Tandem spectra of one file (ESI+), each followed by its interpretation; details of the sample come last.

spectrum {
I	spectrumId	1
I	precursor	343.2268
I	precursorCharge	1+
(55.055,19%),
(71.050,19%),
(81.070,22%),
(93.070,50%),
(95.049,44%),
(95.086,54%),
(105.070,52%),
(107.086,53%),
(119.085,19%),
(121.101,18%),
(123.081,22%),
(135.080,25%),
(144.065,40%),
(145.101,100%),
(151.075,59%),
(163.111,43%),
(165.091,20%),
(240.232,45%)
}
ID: Low-mass fragments fit 145.101 C11H13+, 135.080 C9H11O+, 123.081 C8H11O+, 119.085 C9H11+, 107.086 C8H11+, 105.070 C8H9+, 95.086 C7H11+, 95.049 C6H7O+, 93.070 C7H9+, 81.070 C6H9+, 71.050 C4H7O+. Eluted at 310 s.

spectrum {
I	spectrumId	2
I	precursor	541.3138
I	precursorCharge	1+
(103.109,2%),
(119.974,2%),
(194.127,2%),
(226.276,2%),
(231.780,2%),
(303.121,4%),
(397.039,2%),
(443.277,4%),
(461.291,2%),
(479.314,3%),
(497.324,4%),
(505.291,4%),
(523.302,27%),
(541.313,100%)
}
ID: Unknown. Eluted at 320 s.

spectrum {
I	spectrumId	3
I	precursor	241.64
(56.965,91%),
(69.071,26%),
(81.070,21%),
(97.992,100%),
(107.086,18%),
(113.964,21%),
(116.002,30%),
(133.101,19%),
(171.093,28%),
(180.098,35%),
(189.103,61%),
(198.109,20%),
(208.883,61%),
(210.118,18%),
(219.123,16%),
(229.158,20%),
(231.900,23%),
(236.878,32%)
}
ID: No confident match or formula. Eluted at 281 s.

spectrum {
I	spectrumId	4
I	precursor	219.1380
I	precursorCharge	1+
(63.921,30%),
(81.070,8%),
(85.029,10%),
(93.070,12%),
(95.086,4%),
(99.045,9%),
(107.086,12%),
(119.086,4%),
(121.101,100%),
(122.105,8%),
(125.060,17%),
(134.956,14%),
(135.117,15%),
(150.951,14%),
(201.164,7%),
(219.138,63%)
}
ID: Low-mass fragments fit 125.060 C7H9O2+, 107.086 C8H11+, 99.045 C5H7O2+, 93.070 C7H9+, 85.029 C4H5O2+, 81.070 C6H9+. Eluted at 257 s.

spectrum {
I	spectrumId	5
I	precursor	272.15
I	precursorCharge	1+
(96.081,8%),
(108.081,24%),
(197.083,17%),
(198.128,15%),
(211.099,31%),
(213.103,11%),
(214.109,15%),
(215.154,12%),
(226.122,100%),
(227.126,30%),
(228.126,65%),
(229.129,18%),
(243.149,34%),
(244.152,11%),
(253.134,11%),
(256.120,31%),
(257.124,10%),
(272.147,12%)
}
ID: Low-mass fragments fit 108.081 C7H10N+, 96.081 C6H10N+. Eluted at 269 s.

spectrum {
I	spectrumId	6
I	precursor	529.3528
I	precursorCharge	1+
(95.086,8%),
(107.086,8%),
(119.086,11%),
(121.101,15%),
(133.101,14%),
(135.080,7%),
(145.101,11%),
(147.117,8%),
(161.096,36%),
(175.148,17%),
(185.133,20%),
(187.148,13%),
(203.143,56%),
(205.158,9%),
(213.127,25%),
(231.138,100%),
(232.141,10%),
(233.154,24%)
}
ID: Low-mass fragments fit 147.117 C11H15+, 135.080 C9H11O+, 119.086 C9H11+, 107.086 C8H11+, 95.086 C7H11+. Eluted at 314 s.

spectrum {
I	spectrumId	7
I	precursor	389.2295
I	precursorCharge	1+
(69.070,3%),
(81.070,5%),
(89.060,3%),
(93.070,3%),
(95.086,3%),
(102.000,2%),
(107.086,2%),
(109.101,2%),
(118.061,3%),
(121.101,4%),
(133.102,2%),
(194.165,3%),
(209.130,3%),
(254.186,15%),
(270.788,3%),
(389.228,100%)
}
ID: Low-mass fragments fit 109.101 C8H13+, 107.086 C8H11+, 95.086 C7H11+, 93.070 C7H9+, 89.060 C4H9O2+, 81.070 C6H9+, 69.070 C5H9+. Possible markers: 89.060 (polyethylene glycol unit). Eluted at 305 s.

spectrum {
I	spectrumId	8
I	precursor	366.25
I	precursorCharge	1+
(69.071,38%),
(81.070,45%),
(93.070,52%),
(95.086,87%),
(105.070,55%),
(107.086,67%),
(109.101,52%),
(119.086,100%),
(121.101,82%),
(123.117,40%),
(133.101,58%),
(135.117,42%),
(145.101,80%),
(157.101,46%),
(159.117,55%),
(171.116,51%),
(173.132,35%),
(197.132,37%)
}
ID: Low-mass fragments fit 173.132 C13H17+, 159.117 C12H15+, 157.101 C12H13+, 145.101 C11H13+, 123.117 C9H15+, 119.086 C9H11+, 109.101 C8H13+, 107.086 C8H11+, 105.070 C8H9+, 95.086 C7H11+, 93.070 C7H9+, 81.070 C6H9+. Eluted at 341 s.

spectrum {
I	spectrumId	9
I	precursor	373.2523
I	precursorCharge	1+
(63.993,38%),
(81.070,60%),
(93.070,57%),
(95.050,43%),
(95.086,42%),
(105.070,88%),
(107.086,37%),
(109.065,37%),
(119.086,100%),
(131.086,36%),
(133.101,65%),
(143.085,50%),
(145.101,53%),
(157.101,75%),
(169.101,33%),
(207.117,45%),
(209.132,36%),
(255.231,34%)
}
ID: Low-mass fragments fit 169.101 C13H13+, 157.101 C12H13+, 131.086 C10H11+, 119.086 C9H11+, 109.065 C7H9O+, 107.086 C8H11+, 105.070 C8H9+, 95.086 C7H11+, 95.050 C6H7O+, 93.070 C7H9+, 81.070 C6H9+. Eluted at 327 s.

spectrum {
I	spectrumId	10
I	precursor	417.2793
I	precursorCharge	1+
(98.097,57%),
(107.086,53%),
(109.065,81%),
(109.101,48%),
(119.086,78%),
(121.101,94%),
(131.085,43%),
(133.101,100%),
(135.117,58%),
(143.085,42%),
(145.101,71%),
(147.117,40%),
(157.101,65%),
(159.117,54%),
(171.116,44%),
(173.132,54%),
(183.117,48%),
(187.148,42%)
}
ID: Low-mass fragments fit 173.132 C13H17+, 159.117 C12H15+, 157.101 C12H13+, 147.117 C11H15+, 145.101 C11H13+, 143.085 C11H11+, 131.085 C10H11+, 119.086 C9H11+, 109.101 C8H13+, 109.065 C7H9O+, 107.086 C8H11+, 98.097 C6H12N+. Eluted at 353 s.

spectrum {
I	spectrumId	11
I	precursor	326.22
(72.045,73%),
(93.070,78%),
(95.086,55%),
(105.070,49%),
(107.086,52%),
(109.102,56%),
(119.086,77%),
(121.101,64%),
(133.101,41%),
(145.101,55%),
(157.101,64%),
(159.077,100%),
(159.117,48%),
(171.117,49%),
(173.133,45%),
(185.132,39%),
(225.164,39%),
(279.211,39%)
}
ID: Low-mass fragments fit 173.133 C13H17+, 171.117 C13H15+, 159.117 C12H15+, 159.077 C6H11N2O3+, 157.101 C12H13+, 145.101 C11H13+, 119.086 C9H11+, 109.102 C8H13+, 107.086 C8H11+, 105.070 C8H9+, 95.086 C7H11+, 93.070 C7H9+. Eluted at 297 s.

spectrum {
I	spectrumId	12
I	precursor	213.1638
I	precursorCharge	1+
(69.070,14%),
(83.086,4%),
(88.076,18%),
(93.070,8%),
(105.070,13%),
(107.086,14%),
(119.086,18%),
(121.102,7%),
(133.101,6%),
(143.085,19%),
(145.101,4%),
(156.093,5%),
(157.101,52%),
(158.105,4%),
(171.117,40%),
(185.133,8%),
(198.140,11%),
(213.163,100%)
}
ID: Low-mass fragments fit 171.117 C13H15+, 157.101 C12H13+, 145.101 C11H13+, 143.085 C11H11+, 119.086 C9H11+, 107.086 C8H11+, 105.070 C8H9+, 93.070 C7H9+, 83.086 C6H11+, 69.070 C5H9+. Eluted at 317 s.

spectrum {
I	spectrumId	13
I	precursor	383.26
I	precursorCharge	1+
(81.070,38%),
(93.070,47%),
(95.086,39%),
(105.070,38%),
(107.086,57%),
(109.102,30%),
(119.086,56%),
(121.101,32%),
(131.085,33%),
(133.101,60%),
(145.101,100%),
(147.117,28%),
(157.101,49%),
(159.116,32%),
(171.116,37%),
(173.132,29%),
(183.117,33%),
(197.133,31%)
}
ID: Low-mass fragments fit 173.132 C13H17+, 171.116 C13H15+, 157.101 C12H13+, 147.117 C11H15+, 145.101 C11H13+, 131.085 C10H11+, 119.086 C9H11+, 109.102 C8H13+, 107.086 C8H11+, 105.070 C8H9+, 95.086 C7H11+, 93.070 C7H9+, 81.070 C6H9+. Eluted at 341 s.

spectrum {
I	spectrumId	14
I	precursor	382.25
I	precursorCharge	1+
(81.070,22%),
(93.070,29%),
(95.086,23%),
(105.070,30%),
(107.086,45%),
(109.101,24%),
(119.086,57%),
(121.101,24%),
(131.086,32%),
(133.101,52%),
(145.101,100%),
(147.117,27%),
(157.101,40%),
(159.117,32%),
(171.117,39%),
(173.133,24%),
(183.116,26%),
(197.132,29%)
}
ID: Low-mass fragments fit 173.133 C13H17+, 171.117 C13H15+, 159.117 C12H15+, 157.101 C12H13+, 147.117 C11H15+, 145.101 C11H13+, 131.086 C10H11+, 119.086 C9H11+, 109.101 C8H13+, 107.086 C8H11+, 105.070 C8H9+, 95.086 C7H11+, 93.070 C7H9+, 81.070 C6H9+. Eluted at 341 s.

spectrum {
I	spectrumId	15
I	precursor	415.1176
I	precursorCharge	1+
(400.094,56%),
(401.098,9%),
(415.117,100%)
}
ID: Not annotated. Eluted at 259 s.

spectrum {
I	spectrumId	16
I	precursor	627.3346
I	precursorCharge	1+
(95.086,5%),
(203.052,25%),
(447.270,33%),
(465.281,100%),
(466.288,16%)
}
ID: Not annotated. Eluted at 357 s.

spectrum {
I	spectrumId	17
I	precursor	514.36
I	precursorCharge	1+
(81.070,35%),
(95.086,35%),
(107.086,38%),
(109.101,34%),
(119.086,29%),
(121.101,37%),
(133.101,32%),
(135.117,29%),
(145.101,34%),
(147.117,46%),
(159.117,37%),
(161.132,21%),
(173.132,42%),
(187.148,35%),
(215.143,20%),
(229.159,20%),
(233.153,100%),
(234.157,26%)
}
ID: Low-mass fragments fit 173.132 C13H17+, 161.132 C12H17+, 159.117 C12H15+, 147.117 C11H15+, 145.101 C11H13+, 119.086 C9H11+, 109.101 C8H13+, 107.086 C8H11+, 95.086 C7H11+, 81.070 C6H9+. Eluted at 365 s.

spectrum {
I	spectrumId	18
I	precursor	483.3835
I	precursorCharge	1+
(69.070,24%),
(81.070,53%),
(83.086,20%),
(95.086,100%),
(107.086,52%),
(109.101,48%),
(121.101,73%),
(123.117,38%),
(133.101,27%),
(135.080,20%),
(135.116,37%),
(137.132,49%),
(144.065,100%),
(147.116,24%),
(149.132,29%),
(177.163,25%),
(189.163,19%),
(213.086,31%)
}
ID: Low-mass fragments fit 149.132 C11H17+, 144.065 C6H10NO3+, 137.132 C10H17+, 123.117 C9H15+, 109.101 C8H13+, 107.086 C8H11+, 95.086 C7H11+, 83.086 C6H11+, 81.070 C6H9+, 69.070 C5H9+. Eluted at 335 s.

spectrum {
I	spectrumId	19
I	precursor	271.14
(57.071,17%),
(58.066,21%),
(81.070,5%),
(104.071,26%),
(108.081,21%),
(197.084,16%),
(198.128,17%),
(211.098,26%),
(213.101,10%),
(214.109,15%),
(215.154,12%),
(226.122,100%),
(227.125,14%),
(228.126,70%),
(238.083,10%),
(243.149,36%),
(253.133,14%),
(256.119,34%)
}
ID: Low-mass fragments fit 108.081 C7H10N+, 104.071 C4H10NO2+, 58.066 C3H8N+. Eluted at 271 s.

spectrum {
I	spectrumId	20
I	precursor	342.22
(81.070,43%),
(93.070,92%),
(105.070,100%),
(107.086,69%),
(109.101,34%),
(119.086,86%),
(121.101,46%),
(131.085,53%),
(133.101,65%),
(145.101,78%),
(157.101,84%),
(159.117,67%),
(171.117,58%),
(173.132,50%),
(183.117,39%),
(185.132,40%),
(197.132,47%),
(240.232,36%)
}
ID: Low-mass fragments fit 173.132 C13H17+, 171.117 C13H15+, 159.117 C12H15+, 157.101 C12H13+, 145.101 C11H13+, 131.085 C10H11+, 119.086 C9H11+, 109.101 C8H13+, 107.086 C8H11+, 105.070 C8H9+, 93.070 C7H9+, 81.070 C6H9+. Eluted at 298 s.

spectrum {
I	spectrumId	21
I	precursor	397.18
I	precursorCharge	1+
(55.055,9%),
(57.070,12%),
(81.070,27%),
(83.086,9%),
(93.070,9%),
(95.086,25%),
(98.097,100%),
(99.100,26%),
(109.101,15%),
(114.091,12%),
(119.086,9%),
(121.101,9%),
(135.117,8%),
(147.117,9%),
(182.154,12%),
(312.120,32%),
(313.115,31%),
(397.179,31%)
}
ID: Low-mass fragments fit 147.117 C11H15+, 119.086 C9H11+, 114.091 C6H12NO+, 109.101 C8H13+, 98.097 C6H12N+, 95.086 C7H11+, 93.070 C7H9+, 83.086 C6H11+, 81.070 C6H9+, 57.070 C4H9+. Eluted at 287 s.

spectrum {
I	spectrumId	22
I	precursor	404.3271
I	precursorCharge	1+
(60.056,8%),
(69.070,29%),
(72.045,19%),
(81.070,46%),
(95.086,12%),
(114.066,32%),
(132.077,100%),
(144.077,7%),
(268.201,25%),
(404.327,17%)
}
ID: Low-mass fragments fit 144.077 C5H10N3O2+, 114.066 C4H8N3O+, 95.086 C7H11+, 81.070 C6H9+, 72.045 C3H6NO+, 69.070 C5H9+. Eluted at 306 s.

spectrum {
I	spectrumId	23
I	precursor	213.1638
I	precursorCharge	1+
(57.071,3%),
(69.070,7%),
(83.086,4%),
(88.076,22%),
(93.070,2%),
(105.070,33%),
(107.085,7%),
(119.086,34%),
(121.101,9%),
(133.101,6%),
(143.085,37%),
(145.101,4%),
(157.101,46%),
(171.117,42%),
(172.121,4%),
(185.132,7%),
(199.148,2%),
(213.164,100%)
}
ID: Low-mass fragments fit 171.117 C13H15+, 157.101 C12H13+, 145.101 C11H13+, 143.085 C11H11+, 119.086 C9H11+, 107.085 C8H11+, 105.070 C8H9+, 83.086 C6H11+, 69.070 C5H9+. Eluted at 266 s.

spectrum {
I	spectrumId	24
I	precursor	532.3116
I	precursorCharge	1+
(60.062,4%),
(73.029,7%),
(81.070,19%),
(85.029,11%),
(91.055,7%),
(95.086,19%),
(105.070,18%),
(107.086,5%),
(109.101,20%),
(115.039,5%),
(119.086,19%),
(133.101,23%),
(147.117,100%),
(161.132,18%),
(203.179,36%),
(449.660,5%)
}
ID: Low-mass fragments fit 147.117 C11H15+, 119.086 C9H11+, 109.101 C8H13+, 107.086 C8H11+, 105.070 C8H9+, 95.086 C7H11+, 91.055 C7H7+, 85.029 C4H5O2+, 81.070 C6H9+, 73.029 C3H5O2+. Eluted at 238 s.

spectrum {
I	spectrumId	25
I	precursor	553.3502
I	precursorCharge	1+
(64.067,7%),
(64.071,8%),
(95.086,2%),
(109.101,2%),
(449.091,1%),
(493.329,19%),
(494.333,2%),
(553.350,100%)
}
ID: Low-mass fragments fit 109.101 C8H13+, 95.086 C7H11+. Eluted at 366 s.

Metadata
Source: Euphorbiaceae
MS platform: Q-Exactive Plus
Preparation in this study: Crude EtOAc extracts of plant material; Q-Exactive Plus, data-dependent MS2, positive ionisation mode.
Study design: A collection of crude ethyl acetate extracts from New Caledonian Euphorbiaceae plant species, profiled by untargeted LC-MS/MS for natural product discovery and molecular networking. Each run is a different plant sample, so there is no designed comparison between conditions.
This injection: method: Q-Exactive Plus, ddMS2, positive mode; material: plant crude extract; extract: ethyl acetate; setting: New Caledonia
Data set: New Caledonian Euphorbiaceae part1
Tags: euphorbiaceae, new-caledonia
